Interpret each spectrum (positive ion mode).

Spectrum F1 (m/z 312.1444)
95.0856=17 C7H11+; 103.0392=22 C4H7O3+
113.0598=28 C6H9O2+; 119.0859=12 C9H11+
133.1012=15; 161.0961=23 C11H13O+
193.1222=15 C12H17O2+; 203.1067=17 C13H15O2+
220.1334=22 C13H18NO2+ (C2H4O4 lost); 231.1021=15 C14H15O3+ (CH7NO3 lost)
248.1283=27 C14H18NO3+ (CH2O2 + H2O lost); 266.1389=73 C14H20NO4+ (CH2O2 lost)
267.1357=13; 276.1240=18 C15H18NO4+ (2 H2O lost)
277.1096=21; 294.1343=37 C15H20NO5+ (H2O lost)
295.1234=37; 312.1452=100 C15H22NO6+ (precursor)
Call: [M+H]+ of C15H21NO6; best candidate, uncertain: Domoic acid, CC(=CC=CC(C)C(=O)O)C1CNC(C(=O)O)C1CC(=O)O. RT 3.3 min.
Ranked candidates for C15H21NO6 [M+H]+: Domoic acid, CC(=CC=CC(C)C(=O)O)C1CNC(C(=O)O)C1CC(=O)O (56%); other (44%)

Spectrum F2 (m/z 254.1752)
96.0808=2 C6H10N+; 103.0391=4 C4H7O3+
114.0915=3 C6H12NO+; 117.0547=9 C5H9O3+
152.1070=2 C9H14NO+; 153.1022=2
155.0704=2 C8H11O3+ (C6H13N lost); 164.1070=2 C10H14NO+ (C4H10O2 lost)
190.1224=2 C12H16NO+ (C2H8O2 lost); 194.1176=2 C11H16NO2+ (C3H8O lost)
218.1210=2; 218.1542=15 C14H20NO+ (2 H2O lost)
219.1010=2; 236.0920=5
236.1278=8; 236.1640=16 C14H22NO2+ (H2O lost)
237.1246=4; 254.1752=100 C14H24NO3+ (precursor)
Call: C14H24NO3+; most likely C14H23NO3 as [M+H]+. No structure assigned. RT 3.4 min.

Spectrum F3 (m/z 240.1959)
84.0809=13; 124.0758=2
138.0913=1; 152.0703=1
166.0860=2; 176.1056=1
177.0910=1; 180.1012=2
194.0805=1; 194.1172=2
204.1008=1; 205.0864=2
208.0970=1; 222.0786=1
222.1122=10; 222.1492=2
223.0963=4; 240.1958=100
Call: Tentative composition C14H26NO2+. May be an in-source fragment. RT 3.8 min.

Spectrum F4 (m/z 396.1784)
86.0966=18 C5H12N+; 93.0699=3
104.1072=100 C5H14NO+; 125.0000=6 C2H6O4P+
184.0736=82 C5H15NO4P+; 315.1247=3
333.1401=3; 343.1186=4
351.1557=2; 360.1460=3
361.1294=8; 378.1628=8
379.1416=9; 396.1772=29 C16H31NO8P+ (precursor)
Call: A weak lead: LPC 8:2;O, C16H30NO8P, [M+H]+. A better scan would help confirm this. RT 3.0 min.

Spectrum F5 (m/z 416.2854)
87.0442=15 C4H7O2+; 89.0598=100 C4H9O2+
103.0390=72 C4H7O3+; 133.0860=84
147.0652=10 C6H11O4+; 177.1121=25 C8H17O4+
239.1490=25 C10H23O6+; 299.1281=13
317.1384=21; 335.1122=11
335.1492=13; 345.1331=21
363.1065=12; 363.1440=33
371.2279=43 C16H35O9+ (C2H7N lost); 381.1161=16
381.1547=31; 399.1700=10
Call: C18H42NO9+; most likely C18H38O9 as [M+NH4]+. No structure assigned. Likely class: Organooxygen compounds. RT 3.5 min.

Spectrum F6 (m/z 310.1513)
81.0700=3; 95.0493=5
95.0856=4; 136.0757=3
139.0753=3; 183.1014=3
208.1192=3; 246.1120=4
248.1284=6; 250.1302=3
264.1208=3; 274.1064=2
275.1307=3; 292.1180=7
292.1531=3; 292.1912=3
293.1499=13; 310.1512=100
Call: Probably not a sample metabolite as such: calcium adduct ion, CaC15H28NOS+. RT 3.6 min.

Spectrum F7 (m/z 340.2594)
79.0544=4; 81.0701=15 C6H9+
83.0857=5 C6H11+; 95.0856=17 C7H11+
96.0808=25 C6H10N+; 97.1012=5 C7H13+
109.1012=11 C8H13+; 113.1073=12 C6H13N2+
114.0914=25 C6H12NO+; 121.1012=6
123.1168=5 C9H15+; 135.1168=5 C10H15+
209.1649=57 C12H21N2O+; 226.1915=7 C12H24N3O+
227.1755=24 C12H23N2O2+; 322.2491=100 C18H32N3O2+ (H2O lost)
323.2946=6; 340.2595=83 C18H34N3O3+ (precursor)
Call: [M+H]+ of C18H33N3O3, probably O=C1CCCCCNC(=O)CCCCCNC(=O)CCCCCN1. Likely class: Lactams. RT 3.5 min.
Ranked candidates for C18H33N3O3 [M+H]+: O=C1CCCCCNC(=O)CCCCCNC(=O)CCCCCN1 (72%); other (28%)

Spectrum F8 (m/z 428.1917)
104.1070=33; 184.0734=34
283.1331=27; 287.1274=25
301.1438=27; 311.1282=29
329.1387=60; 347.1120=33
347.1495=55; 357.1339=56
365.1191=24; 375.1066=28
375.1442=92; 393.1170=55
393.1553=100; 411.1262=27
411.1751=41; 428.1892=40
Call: Neutral losses: H2O + NH3 to 393.1553. Small ions: 104.1070 C5H14NO+. Commonly read as 104.1070 (choline), though other structures fit. Ranked ion formulas (unconfirmed): C20H30NO9+ (73% of fragment height). RT 3.4 min.

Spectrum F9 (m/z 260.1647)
109.0649=5 C7H9O+; 121.1013=2
123.0804=2 C8H11O+; 137.0963=2 C9H13O+
141.0911=6 C8H13O2+; 149.0963=9 C10H13O+
151.1118=2 C10H15O+; 156.1385=7 C9H18NO+
157.1420=14; 179.1069=2 C11H15O2+ (C5H7N lost)
189.1275=4 C13H17O+ (C3H5NO lost); 207.1024=3
207.1381=11 C13H19O2+ (C3H3N lost); 214.1594=3 C15H20N+ (CH2O2 lost)
225.1150=3; 225.1487=20
243.1591=8; 260.1646=100 C16H22NO2+ (precursor)
Call: C16H22NO2+; most likely C16H21NO2 as [M+H]+. No structure assigned. RT 3.2 min.

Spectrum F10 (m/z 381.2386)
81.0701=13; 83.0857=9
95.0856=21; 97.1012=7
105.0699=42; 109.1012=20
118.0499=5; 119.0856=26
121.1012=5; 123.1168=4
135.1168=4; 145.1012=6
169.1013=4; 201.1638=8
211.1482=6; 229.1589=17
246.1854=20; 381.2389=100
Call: Ranked ion formulas (unconfirmed): C20H33N2O5+ (96% of fragment height). Under C20H33N2O5+: fragment formulas: 246.1854 C16H24NO+, 229.1589 C16H21O+, 201.1638 C15H21+, 169.1013 C13H13+, 135.1168 C10H15+, 123.1168 C9H15+, 119.0856 C9H11+, 118.0499 C4H8NO3+, 109.1012 C8H13+, 105.0699 C8H9+, 97.1012 C7H13+, 95.0856 C7H11+, 83.0857 C6H11+, 81.0701 C6H9+. RT 3.5 min.

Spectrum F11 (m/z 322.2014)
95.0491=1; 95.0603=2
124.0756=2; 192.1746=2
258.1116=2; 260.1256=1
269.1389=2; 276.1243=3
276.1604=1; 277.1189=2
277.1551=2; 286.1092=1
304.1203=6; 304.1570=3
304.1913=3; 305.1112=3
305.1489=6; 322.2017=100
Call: Tentative composition C18H28NO4+. This spectrum alone may not be enough to confirm it. RT 3.3 min.

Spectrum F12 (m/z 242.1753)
98.0967=4 C6H12N+; 100.0758=15 C5H10NO+
124.0759=3 C7H10NO+; 138.1279=9 C9H16N+
139.0756=3 C8H11O2+; 164.0705=2
170.0710=3; 179.1060=2 C11H15O2+ (C2H9NO lost)
182.0813=4; 182.1167=3
196.0970=3; 206.1165=3
207.1011=4; 224.0921=5
224.1270=8; 224.1640=6 C13H22NO2+ (H2O lost)
225.1231=5; 242.1750=100 C13H24NO3+ (precursor)
Call: C13H24NO3+; most likely C13H23NO3 as [M+H]+. No structure assigned. RT 3.0 min.

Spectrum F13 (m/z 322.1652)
82.0654=1 C5H8N+; 124.0760=1 C7H10NO+
154.0863=3 C8H12NO2+; 202.1229=1 C13H16NO+
230.1542=4 C15H20NO+ (C2H4O4 lost); 258.1117=1
258.1502=2; 269.1395=1 C14H21O5+ (C3H3N lost)
276.1241=3 C15H18NO4+ (C2H6O lost); 276.1601=4 C16H22NO3+ (CH2O2 lost)
277.1189=2; 286.1448=1 C17H20NO3+ (2 H2O lost)
304.1203=3; 304.1557=5
304.1915=1; 305.1130=2
305.1492=4; 322.1652=100 C17H24NO5+ (precursor)
Call: C17H24NO5+; most likely C17H23NO5 as [M+H]+. No structure assigned. RT 3.1 min.

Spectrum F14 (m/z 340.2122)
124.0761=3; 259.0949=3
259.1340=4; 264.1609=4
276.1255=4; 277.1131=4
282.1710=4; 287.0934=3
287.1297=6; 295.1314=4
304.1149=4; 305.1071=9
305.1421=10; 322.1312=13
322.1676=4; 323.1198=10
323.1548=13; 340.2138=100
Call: Tentative composition C18H30NO5+. Another ion of the same compound would help confirm this. RT 3.2 min.

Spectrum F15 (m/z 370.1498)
113.0597=28 C6H9O2+; 215.1074=18 C14H15O2+
229.1225=23 C15H17O2+; 243.1017=18 C15H15O3+
243.1376=20 C16H19O2+; 271.0969=19 C16H15O4+ (CH9NO4 lost)
271.1329=37; 289.1073=39 C16H17O5+ (CH7NO3 lost)
289.1436=41; 299.1279=27
307.1181=34 C16H19O6+ (CH5NO2 lost); 317.1022=36 C17H17O6+ (2 H2O + NH3 lost)
317.1387=67; 335.1122=80 C17H19O7+ (H2O + NH3 lost)
335.1495=100; 352.1359=21
353.1238=63 C17H21O8+ (NH3 lost); 353.1607=57
Call: C17H24NO8+; most likely C17H20O8 as [M+NH4]+. No structure assigned. RT 3.7 min.

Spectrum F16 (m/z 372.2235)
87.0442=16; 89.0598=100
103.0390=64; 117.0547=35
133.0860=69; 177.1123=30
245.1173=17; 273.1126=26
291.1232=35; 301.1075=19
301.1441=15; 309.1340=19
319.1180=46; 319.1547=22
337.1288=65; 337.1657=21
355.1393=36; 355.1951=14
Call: Small ions: 117.0547 C5H9O3+, 103.0390 C4H7O3+, 89.0598 C4H9O2+, 87.0442 C4H7O2+. Commonly read as 89.0598 (polyethylene glycol unit), though other structures fit. RT 3.7 min.

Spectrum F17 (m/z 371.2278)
87.0443=5 C4H7O2+; 89.0598=100 C4H9O2+
133.0860=54; 177.1125=11 C8H17O4+
185.0811=17 C9H13O4+; 186.0844=23
290.1446=3; 308.1170=3
317.1398=4; 318.1027=3
318.1411=6; 335.1149=3
335.1473=4; 336.1130=7
336.1496=7; 354.1171=6
354.1616=8; 371.2324=3
Call: [M+H]+ of C16H34O9; best candidate, uncertain: Octaethylene glycol, OCCOCCOCCOCCOCCOCCOCCOCCO. RT 3.4 min.
Ranked candidates for C16H34O9 [M+H]+: Octaethylene glycol, OCCOCCOCCOCCOCCOCCOCCOCCO (62%); other (38%)

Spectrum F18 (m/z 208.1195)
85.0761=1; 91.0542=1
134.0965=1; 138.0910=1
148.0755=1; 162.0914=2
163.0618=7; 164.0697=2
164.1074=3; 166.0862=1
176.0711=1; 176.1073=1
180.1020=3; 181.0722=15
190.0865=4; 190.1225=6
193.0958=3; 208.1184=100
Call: Tentative composition C9H14N5O+. This spectrum alone may not be enough to confirm it. RT 3.3 min.

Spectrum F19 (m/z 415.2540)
87.0442=7 C4H7O2+; 89.0598=100 C4H9O2+ (piece *CCOCCO)
95.0855=3; 109.0648=3
125.0598=3; 133.0860=61
177.1126=10 C8H17O4+ (piece *CCOCCOCCOCCO); 185.0809=26 C9H13O4+
186.0844=23; 288.1314=3
316.1259=5; 334.1361=6
344.1215=4; 352.1422=3
362.1306=7; 362.1673=3
380.1368=12; 398.1490=7
Call: [M+H]+ of C18H38O10, probably Nonaethylene glycol, OCCOCCOCCOCCOCCOCCOCCOCCOCCO. RT 3.7 min.
Ranked candidates for C18H38O10 [M+H]+: Nonaethylene glycol, OCCOCCOCCOCCOCCOCCOCCOCCOCCO (83%); OCCOCCOCCOCCOCCOCC(O)CCC(CO)(CO)CO (3%); other (14%)

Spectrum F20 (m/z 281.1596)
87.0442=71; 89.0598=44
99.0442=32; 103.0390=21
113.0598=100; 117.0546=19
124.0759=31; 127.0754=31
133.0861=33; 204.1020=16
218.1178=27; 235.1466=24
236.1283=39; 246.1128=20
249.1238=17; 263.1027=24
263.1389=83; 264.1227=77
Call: Small ions: 124.0759 C7H10NO+, 117.0546 C5H9O3+, 103.0390 C4H7O3+, 89.0598 C4H9O2+, 87.0442 C4H7O2+. Commonly read as 89.0598 (polyethylene glycol unit), though other structures fit. RT 3.4 min.

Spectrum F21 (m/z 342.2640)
79.0544=15 C6H7+; 81.0701=82 C6H9+
83.0857=43 C6H11+; 93.0699=24 C7H9+
95.0856=100 C7H11+; 97.1012=40 C7H13+
107.0855=22 C8H11+; 109.1012=63 C8H13+
111.1168=15 C8H15+; 121.1012=43
123.1168=33 C9H15+; 135.1168=38 C10H15+
149.1326=20 C11H17+; 289.2523=20
289.2886=14; 307.2628=53
325.2734=14; 325.3097=89
Call: C19H36NO4+; most likely C19H32O4 as [M+NH4]+. No structure assigned. RT 3.5 min.

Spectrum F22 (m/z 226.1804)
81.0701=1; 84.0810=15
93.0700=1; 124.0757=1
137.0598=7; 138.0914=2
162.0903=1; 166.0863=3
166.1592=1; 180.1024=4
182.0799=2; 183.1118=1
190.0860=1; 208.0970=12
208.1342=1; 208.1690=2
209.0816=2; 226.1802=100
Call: Tentative composition C13H24NO2+. RT 3.0 min.

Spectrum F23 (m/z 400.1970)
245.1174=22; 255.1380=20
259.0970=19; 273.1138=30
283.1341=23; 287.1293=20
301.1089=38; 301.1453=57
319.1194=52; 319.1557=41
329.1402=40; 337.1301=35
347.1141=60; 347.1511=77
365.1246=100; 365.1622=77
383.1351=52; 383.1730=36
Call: Composition C19H30NO8+; not identified further. A better scan would help confirm this. RT 3.7 min.

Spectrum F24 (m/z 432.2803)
87.0442=6 C4H7O2+; 89.0598=100 C4H9O2+ (piece *CCOCCO)
131.0704=2; 133.0860=69
177.1122=17 C8H17O4+ (piece *CCOCCOCCOCCO); 221.1385=3
371.2281=2; 415.2540=17 C18H39O10+ (NH3 lost)
Call: [M+NH4]+ of C18H38O10, probably Nonaethylene glycol, OCCOCCOCCOCCOCCOCCOCCOCCOCCO. Likely class: Organooxygen compounds. RT 3.6 min.
Ranked candidates for C18H38O10 [M+NH4]+: Nonaethylene glycol, OCCOCCOCCOCCOCCOCCOCCOCCOCCO (88%); other (12%)

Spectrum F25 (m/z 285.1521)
91.0543=6 C7H7+; 93.0699=4 C7H9+
97.0648=4 C6H9O+; 107.0855=2 C8H11+
111.0806=2 C7H11O+; 113.0597=2 C6H9O2+
117.0699=2 C9H9+; 119.0856=15 C9H11+
131.0856=3 C10H11+; 133.1012=3
149.0962=3 C10H13O+; 152.0655=3 C9H12S+•
159.1170=4 C12H15+; 177.1275=3 C12H17O+
195.1380=4 C12H19O2+ (C3H6OS lost); 225.1310=14 C13H21OS+ (C2H4O2 lost)
268.1168=3; 285.1521=100 C15H25O3S+ (precursor)
Call: Tentative composition C15H25O3S+. RT 3.7 min.

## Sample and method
Source given for the study: Ocean Environmental Samples
Mass spectrometer: Q Exactive
Study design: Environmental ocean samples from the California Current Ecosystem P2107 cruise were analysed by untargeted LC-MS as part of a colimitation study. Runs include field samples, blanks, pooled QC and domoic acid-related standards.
Method: Q Exactive
Data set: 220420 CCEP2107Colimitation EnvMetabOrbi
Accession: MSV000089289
